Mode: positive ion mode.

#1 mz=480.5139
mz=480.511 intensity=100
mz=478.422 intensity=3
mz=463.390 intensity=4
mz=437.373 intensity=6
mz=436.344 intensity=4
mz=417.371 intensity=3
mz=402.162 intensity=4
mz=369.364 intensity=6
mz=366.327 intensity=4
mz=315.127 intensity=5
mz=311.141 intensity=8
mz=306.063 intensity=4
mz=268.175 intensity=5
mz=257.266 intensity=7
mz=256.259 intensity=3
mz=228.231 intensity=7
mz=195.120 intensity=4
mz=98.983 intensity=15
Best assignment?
Best ion formula, uncertain: C32H66NO+. Retention time: 571 s.

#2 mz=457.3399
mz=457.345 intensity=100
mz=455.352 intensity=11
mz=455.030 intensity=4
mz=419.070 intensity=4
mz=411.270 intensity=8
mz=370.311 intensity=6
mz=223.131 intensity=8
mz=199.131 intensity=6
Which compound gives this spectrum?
Best ion formula, uncertain: C28H45N2O3+. A better scan would help confirm this. Retention time: 576 s.

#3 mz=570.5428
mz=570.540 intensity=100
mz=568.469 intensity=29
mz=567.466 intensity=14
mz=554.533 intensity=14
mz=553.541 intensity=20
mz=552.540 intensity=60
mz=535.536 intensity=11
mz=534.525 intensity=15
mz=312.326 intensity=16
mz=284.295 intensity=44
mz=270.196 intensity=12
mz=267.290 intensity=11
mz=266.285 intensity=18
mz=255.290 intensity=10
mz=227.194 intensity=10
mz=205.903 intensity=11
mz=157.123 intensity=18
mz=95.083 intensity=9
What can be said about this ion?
Ion formula C35H72NO4+; adduct and structure open. A better scan would help confirm this. Retention time: 578 s.

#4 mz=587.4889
mz=585.927 intensity=4
mz=567.239 intensity=4
mz=500.155 intensity=5
mz=405.345 intensity=5
mz=393.223 intensity=4
mz=355.065 intensity=4
mz=306.251 intensity=4
mz=283.259 intensity=7
mz=271.233 intensity=4
mz=257.236 intensity=4
mz=256.239 intensity=20
mz=255.231 intensity=100 assignment=C16H31O2+
mz=228.197 intensity=13
mz=227.200 intensity=95 assignment=C14H27O2+
mz=172.125 intensity=4
mz=171.139 intensity=5
mz=154.080 intensity=5
mz=99.081 intensity=4
Identity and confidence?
Best ion formula, uncertain: C34H67O7+. A better scan would help confirm this. Retention time: 581 s.

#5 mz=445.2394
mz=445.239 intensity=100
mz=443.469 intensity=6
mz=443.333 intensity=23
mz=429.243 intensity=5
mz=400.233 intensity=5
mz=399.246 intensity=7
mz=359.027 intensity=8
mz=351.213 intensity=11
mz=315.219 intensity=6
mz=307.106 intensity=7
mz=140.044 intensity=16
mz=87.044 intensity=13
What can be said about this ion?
Low-mass fragments fit 140.044 C5H6N3O2+, 87.044 C4H7O2+. Retention time: 583 s.

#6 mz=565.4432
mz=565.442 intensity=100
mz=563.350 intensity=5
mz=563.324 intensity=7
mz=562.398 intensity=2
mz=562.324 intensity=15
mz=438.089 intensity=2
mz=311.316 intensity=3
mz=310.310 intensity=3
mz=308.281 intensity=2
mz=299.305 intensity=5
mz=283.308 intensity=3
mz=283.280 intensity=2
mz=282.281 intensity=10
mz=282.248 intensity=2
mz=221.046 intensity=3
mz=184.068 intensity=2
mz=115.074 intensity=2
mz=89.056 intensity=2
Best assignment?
Best ion formula, uncertain: C32H62NaO6+. Another ion of the same compound would help confirm this. Retention time: 584 s.

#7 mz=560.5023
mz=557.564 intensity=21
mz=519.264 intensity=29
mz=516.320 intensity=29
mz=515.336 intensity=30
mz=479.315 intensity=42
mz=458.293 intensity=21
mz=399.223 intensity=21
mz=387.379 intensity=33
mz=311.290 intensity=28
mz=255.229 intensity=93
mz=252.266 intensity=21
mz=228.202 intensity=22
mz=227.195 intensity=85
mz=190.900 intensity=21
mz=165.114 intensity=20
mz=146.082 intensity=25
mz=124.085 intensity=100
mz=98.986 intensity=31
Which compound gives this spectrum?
Best ion formula, uncertain: C36H66NO3+. A better scan would help confirm this. Retention time: 586 s.

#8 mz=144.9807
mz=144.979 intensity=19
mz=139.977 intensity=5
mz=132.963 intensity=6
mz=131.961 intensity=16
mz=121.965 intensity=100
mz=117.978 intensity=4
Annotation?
Best ion formula, uncertain: C2H7ClO3P+. A better scan would help confirm this. Much of the strong signal is not assigned to this ion. Retention time: 591 s.

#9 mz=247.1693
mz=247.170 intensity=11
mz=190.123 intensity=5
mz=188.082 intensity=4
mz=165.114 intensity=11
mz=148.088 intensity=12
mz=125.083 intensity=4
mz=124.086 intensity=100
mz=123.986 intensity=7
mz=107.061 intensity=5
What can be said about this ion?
Ion formula C16H23O2+; adduct and structure open. A better scan would help confirm this. Much of the strong signal is not assigned to this ion. Retention time: 591 s.

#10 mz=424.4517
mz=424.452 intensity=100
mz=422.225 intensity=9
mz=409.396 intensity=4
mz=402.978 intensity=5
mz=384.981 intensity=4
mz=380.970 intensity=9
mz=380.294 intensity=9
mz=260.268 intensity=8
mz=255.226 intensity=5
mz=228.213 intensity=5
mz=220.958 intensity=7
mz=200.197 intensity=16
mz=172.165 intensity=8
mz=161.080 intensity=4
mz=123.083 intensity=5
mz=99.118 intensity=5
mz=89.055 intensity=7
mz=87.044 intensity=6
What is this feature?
Best ion formula, uncertain: C28H58NO+. A better scan would help confirm this. Retention time: 598 s.

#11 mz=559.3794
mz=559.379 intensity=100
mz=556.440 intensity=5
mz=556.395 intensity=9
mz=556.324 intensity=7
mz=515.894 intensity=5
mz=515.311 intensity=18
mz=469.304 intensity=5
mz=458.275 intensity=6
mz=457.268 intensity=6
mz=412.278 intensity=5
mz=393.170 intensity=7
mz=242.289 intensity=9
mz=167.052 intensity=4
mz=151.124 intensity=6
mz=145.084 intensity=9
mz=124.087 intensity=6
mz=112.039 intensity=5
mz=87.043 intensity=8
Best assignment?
Low-mass fragments fit 151.124 C9H15N2+, 112.039 C5H6NO2+, 87.043 C4H7O2+. Retention time: 601 s.

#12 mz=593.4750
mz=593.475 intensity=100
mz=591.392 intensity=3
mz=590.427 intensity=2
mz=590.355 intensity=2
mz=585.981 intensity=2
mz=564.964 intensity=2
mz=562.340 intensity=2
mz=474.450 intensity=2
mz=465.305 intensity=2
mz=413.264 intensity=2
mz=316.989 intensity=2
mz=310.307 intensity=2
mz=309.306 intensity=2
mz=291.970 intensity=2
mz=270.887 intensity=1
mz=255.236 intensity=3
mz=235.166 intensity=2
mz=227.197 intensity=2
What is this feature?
Best ion formula, uncertain: C36H65O6+. A better scan would help confirm this. Retention time: 617 s.

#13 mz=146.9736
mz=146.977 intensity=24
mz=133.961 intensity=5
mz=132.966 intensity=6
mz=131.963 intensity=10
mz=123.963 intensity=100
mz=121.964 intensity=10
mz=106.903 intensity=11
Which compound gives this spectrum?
Likely inorganic or metal-containing ion. Retention time: 622 s.

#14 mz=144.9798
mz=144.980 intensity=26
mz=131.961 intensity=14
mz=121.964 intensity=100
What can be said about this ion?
Likely inorganic or metal-containing ion. Retention time: 623 s.

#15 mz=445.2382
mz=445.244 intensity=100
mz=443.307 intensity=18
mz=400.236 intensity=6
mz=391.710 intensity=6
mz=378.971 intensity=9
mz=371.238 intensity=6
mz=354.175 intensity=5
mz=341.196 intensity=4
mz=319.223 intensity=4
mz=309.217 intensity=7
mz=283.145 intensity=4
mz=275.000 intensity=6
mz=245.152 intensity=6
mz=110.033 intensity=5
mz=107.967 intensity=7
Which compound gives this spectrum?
Precursor loses C2H2O3 to 371.238, C3H9NO2 to 354.175. Retention time: 623 s.

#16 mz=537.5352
mz=537.537 intensity=33 assignment=C34H69N2O2+ (precursor)
mz=479.326 intensity=4
mz=300.308 intensity=8
mz=299.304 intensity=17 assignment=C18H39N2O+
mz=283.283 intensity=25
mz=282.277 intensity=100 assignment=C18H36NO+
mz=281.294 intensity=18 assignment=C18H37N2+
What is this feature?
Likely formula C34H68N2O2 ([M+H]+, ion C34H69N2O2+). A better scan would help confirm this. Retention time: 627 s.
Chance of each structure for C34H68N2O2 [M+H]+: N-[2-(hexadecanoylamino)ethyl]hexadecanamide, CCCCCCCCCCCCCCCC(=O)NCCNC(=O)CCCCCCCCCCCCCCC: 0.16; 2-hexyl-N-[2-(2-hexyldecanoylamino)ethyl]decanamide, CCCCCCCCC(CCCCCC)C(=O)NCCNC(=O)C(CCCCCC)CCCCCCCC: 0.03; not listed: 0.81

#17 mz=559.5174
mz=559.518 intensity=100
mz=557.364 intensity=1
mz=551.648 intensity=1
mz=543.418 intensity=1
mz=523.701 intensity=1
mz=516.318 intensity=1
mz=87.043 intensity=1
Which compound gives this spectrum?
Best ion formula, uncertain: C34H68N2NaO2+. Another ion of the same compound would help confirm this. Retention time: 628 s.

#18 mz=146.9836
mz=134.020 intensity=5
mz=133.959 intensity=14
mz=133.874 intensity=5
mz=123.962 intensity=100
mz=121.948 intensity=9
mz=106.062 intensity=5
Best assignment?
Likely inorganic or metal-containing ion. A better scan would help confirm this. Retention time: 630 s.

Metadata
Species: Homo sapiens
Mass spectrometer: maXis impact HD
Study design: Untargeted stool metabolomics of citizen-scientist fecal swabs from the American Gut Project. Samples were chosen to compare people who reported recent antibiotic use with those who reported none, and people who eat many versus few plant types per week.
Material: stool (fecal swab)
Method: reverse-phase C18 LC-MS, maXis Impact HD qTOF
Extract: 90% ethanol-water
Title: American Gut Phase 1 - Metabolomics
Keywords: human, stool, fecal, metabolome
